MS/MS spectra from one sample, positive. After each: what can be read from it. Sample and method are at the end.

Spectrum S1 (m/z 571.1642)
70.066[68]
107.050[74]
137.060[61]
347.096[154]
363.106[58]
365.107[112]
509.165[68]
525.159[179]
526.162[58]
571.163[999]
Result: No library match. No formula scored well. Precursor loses CH2O2 to 525.159. Low-mass fragments fit 137.060 C8H9O2+, 107.050 C7H7O+, 70.066 C4H8N+. Eluted at 455 s.

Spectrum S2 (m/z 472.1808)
70.066[94] "C4H8N+"
72.082[137] "C4H10N+"
86.097[284] "C5H12N+"
97.029[130] "C5H5O2+"
109.029[92] "C6H5O2+"
137.060[999] "C8H9O2+"
138.063[108]
157.050[99] "C7H9O4+"
181.086[317] "C10H13O3+"
429.216[224]
Result: C21H30NO11+; most likely C21H29NO11 as [M+H]+. No structure assigned. A better scan would help confirm this. Eluted at 455 s.

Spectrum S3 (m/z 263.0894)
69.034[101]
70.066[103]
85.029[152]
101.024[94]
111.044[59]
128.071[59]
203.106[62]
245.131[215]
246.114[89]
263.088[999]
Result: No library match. No formula scored well. Low-mass fragments fit 128.071 C6H10NO2+, 111.044 C6H7O2+, 101.024 C4H5O3+, 85.029 C4H5O2+, 70.066 C4H8N+, 69.034 C4H5O+. Eluted at 456 s.

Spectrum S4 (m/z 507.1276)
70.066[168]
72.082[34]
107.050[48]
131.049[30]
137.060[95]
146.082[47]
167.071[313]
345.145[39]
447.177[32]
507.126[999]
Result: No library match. No formula scored well. Low-mass fragments fit 146.082 C6H12NO3+, 131.049 C9H7O+, 107.050 C7H7O+, 72.082 C4H10N+, 70.066 C4H8N+. Eluted at 457 s.

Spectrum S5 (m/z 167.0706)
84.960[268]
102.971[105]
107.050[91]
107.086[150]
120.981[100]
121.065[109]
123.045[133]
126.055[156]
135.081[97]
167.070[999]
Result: C9H11O3+; most likely C9H10O3 as [M+H]+. No structure assigned. Eluted at 458 s.

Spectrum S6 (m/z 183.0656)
72.938[308]
95.050[380] "C6H7O+ (loss of C3H4O3)"
95.086[321] "C7H11+ (loss of C2O4)"
99.045[738] "C5H7O2+ (loss of C4H4O2)"
113.964[477]
123.045[364] "C7H7O2+ (loss of C2H4O2)"
123.081[697]
127.076[999] "C7H11O2+ (loss of C2O2)"
131.975[493]
183.066[304] "precursor"
Result: C9H11O4+; most likely C9H10O4 as [M+H]+. No structure assigned. Eluted at 458 s.

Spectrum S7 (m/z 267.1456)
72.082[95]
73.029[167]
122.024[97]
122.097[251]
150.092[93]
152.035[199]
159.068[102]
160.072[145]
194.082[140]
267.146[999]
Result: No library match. No formula scored well. Low-mass fragments fit 152.035 C7H6NO3+, 150.092 C9H12NO+, 122.097 C8H12N+. Eluted at 459 s.

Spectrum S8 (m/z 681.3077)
225.085[82]
278.148[177]
324.154[64] "C13H23N3NaO5+"
407.191[230]
408.195[57]
435.186[132]
453.197[188]
506.260[72]
552.265[109]
681.309[999] "precursor"
Result: C28H46N6NaO12+; most likely C28H46N6O12 as [M+Na]+. No structure assigned. Eluted at 459 s.

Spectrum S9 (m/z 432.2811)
87.045[57] "C4H7O2+"
89.060[999] "C4H9O2+"
90.064[41]
107.071[42] "C4H11O3+"
133.086[418] "C6H13O3+"
177.113[133] "C8H17O4+"
221.139[30]
415.255[641] "C18H39O10+ (loss of NH3)"
416.258[166]
432.281[134] "precursor"
Result: Likely Nonaethylene glycol, OCCOCCOCCOCCOCCOCCOCCOCCOCCO (C18H38O10, [M+NH4]+). Class: Organooxygen compounds. Eluted at 459 s.
Structure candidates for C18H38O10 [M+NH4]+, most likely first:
Nonaethylene glycol, OCCOCCOCCOCCOCCOCCOCCOCCOCCO, p=87%
not listed, p=13%

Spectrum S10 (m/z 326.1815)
83.086[156] "C6H11+"
85.029[586] "C4H5O2+"
97.029[158] "C5H5O2+"
98.985[999]
101.097[126] "C6H13O+"
127.039[185] "C6H7O3+"
145.050[315] "C6H9O4+"
163.061[71] "C6H11O5+"
174.993[196]
251.001[94]
Result: C13H28NO8+; most likely C13H24O8 as [M+NH4]+. No structure assigned. Eluted at 459 s.

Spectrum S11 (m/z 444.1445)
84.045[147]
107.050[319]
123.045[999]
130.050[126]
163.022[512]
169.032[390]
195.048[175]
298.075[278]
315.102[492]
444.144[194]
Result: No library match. Candidate ion formulas, none certain: C18H26N3O8S+, score 0.79. Top candidate: [M+H]+ of C18H25N3O8S. Assuming C18H26N3O8S+: peaks explained: 315.102 C13H19N2O5S+, 298.075 C13H16NO5S+, 195.048 C10H11O2S+, 169.032 C8H9O2S+, 163.022 C9H7OS+, 130.050 C5H8NO3+, 123.045 C7H7O2+, 107.050 C7H7O+, 84.045 C4H6NO+. Precursor loses C5H7NO3 to 315.102. Eluted at 460 s.

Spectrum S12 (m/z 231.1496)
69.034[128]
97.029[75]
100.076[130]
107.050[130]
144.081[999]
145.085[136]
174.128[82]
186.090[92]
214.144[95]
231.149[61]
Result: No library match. Candidate ion formulas, none certain: C14H19N2O+, score 0.44. Low-mass fragments fit 144.081 C10H10N+, 107.050 C7H7O+, 100.076 C5H10NO+. Eluted at 460 s.

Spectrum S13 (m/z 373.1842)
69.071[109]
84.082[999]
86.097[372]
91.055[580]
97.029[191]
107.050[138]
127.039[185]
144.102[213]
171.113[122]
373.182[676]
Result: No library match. Candidate ion formulas, none certain: C14H25N6O6+, score 0.28. Low-mass fragments fit 171.113 C8H15N2O2+, 144.102 C7H14NO2+, 127.039 C6H7O3+, 107.050 C7H7O+, 97.029 C5H5O2+, 91.055 C7H7+, 86.097 C5H12N+, 84.082 C5H10N+. Eluted at 460 s.

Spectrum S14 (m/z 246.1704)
69.034[184] "C4H5O+"
81.034[430] "C5H5O+"
85.029[423] "C4H5O2+"
86.061[166]
97.029[391] "C5H5O2+"
109.029[493] "C6H5O2+"
123.056[999]
127.040[590] "C6H7O3+"
186.150[403] "C10H20NO2+ (loss of C2H4O2)"
246.171[394] "precursor"
Result: Ion formula probably C12H24NO4+. Another ion of the same compound would help confirm this. Eluted at 461 s.

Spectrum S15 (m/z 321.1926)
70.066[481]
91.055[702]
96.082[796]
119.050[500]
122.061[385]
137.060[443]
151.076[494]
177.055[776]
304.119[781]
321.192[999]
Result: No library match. No formula scored well. Low-mass fragments fit 122.061 C7H8NO+, 96.082 C6H10N+, 91.055 C7H7+. Eluted at 461 s.

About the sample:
Source: Cyrtopodium glutiniferum
Mass spectrometer: Q Exactive Plus
Preparation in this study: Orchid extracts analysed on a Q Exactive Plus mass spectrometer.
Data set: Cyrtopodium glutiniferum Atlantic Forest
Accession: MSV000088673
